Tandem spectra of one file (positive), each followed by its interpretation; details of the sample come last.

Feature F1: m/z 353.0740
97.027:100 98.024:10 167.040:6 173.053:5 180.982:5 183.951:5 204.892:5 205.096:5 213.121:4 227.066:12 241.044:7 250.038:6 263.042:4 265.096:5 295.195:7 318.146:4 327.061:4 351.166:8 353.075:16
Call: Best ion formula, uncertain: C11H18N2O9P+. Elutes at 2.4 min.
Chance of each structure: nicotinate mononucleotide, O=C([O-])c1ccc[n+](C2OC(COP(=O)(O)O)C(O)C2O)c1 as [M+NH4]+ (30%); COP(=O)(OC)OCC1OC(n2ccc(=O)[nH]c2=O)C(O)C1O as [M+H]+ (3%); not listed (67%)
Peaks: 353.075 C11H18N2O9P+ (precursor); 263.042 C8H12N2O6P+; 213.121 C10H17N2O3+; 205.096 C9H18O3P+; 98.024 C4H4NO2+; 97.027 C5H5O2+

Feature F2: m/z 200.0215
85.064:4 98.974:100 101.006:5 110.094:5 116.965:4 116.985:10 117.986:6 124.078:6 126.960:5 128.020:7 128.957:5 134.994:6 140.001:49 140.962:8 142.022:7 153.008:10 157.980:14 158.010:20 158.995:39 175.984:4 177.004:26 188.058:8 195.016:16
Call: Probably not a sample metabolite as such: calcium adduct ion, CaC6H10NO4+. Elutes at 2.4 min.

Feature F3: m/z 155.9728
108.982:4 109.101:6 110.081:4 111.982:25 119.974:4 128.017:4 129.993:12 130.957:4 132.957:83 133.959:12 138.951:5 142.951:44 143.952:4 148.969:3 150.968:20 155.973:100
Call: Reads as inorganic or metal-containing ion. Elutes at 2.5 min.

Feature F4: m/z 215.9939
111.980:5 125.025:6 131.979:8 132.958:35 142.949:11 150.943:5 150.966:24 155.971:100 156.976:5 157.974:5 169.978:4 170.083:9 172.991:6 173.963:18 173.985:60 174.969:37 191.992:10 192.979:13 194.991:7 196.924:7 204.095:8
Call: Reads as inorganic or metal-containing ion. Elutes at 2.5 min.

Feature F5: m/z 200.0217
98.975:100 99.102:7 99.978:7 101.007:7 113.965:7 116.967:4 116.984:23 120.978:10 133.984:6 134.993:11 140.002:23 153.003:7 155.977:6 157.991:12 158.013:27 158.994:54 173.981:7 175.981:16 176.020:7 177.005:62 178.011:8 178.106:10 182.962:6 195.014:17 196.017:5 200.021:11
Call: Probably not a sample metabolite as such: calcium adduct ion, CaC6H10NO4+. Elutes at 2.5 min.

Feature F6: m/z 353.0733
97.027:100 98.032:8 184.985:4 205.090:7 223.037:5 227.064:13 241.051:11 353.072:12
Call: Ranked ion formulas (unconfirmed): C16H12F3N2O4+, score 0.14. Elutes at 2.5 min.

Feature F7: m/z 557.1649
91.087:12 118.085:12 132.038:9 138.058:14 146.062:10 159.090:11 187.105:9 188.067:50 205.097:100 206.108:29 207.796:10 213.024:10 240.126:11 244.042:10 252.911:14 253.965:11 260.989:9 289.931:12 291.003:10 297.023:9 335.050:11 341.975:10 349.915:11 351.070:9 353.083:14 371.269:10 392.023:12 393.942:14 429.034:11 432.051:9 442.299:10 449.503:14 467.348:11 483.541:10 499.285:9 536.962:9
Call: Small ions: 118.085 C5H12NO2+, 91.087 C3H11N2O+. Elutes at 2.5 min.

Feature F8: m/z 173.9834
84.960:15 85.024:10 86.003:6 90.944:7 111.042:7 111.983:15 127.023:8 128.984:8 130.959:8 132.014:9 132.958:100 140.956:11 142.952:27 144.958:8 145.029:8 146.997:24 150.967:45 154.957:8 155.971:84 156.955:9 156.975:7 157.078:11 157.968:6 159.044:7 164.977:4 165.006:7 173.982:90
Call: Reads as inorganic or metal-containing ion. Elutes at 2.5 min.

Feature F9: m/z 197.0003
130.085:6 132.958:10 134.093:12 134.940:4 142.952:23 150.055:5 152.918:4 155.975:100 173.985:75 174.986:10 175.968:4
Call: Reads as inorganic or metal-containing ion. Elutes at 2.6 min.

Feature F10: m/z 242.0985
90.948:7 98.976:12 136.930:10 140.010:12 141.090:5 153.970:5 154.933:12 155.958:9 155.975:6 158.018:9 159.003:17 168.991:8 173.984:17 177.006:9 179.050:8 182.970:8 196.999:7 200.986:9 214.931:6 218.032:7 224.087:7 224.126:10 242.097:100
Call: The ion is C9H17NNaO5+. This ion alone may not settle the call. Elutes at 2.6 min.

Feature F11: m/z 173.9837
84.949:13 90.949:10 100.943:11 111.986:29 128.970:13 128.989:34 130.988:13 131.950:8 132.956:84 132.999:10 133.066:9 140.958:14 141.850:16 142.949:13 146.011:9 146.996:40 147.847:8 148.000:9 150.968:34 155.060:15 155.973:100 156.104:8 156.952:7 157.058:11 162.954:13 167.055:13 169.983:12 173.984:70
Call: Best ion formula, uncertain: C5H4NO4S+. This scan alone may not settle the call. Elutes at 2.6 min.

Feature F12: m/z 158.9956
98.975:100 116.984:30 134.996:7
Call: Reads as inorganic or metal-containing ion. Elutes at 2.6 min.

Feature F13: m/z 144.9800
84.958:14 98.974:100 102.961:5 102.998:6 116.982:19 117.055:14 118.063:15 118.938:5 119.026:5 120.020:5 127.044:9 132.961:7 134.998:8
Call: Reads as inorganic or metal-containing ion. Elutes at 2.6 min.

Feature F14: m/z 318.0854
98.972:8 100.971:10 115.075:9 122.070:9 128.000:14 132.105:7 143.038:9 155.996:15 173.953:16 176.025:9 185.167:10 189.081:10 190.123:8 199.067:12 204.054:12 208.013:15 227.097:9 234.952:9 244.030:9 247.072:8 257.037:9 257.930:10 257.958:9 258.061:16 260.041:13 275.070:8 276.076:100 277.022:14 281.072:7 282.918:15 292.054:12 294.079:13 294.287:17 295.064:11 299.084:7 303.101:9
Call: Losses from the precursor: C2H2O to 276.076, C2H4O2 to 258.061. Elutes at 2.6 min.

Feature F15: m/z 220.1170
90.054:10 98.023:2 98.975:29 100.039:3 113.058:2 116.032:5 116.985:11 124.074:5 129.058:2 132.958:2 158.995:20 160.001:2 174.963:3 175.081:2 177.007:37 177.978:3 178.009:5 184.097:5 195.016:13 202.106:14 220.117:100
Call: The ion is C9H18NO5+. Elutes at 2.6 min.

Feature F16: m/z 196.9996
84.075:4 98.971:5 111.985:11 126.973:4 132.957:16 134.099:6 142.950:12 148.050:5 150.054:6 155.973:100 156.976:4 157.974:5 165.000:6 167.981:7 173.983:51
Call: Reads as inorganic or metal-containing ion. Elutes at 2.6 min.

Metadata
Organism: Mus musculus
Instrument: Bruker impact HD (Q-TOF)
Study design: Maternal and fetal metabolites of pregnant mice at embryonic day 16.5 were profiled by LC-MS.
Time: embryonic day 16.5
Data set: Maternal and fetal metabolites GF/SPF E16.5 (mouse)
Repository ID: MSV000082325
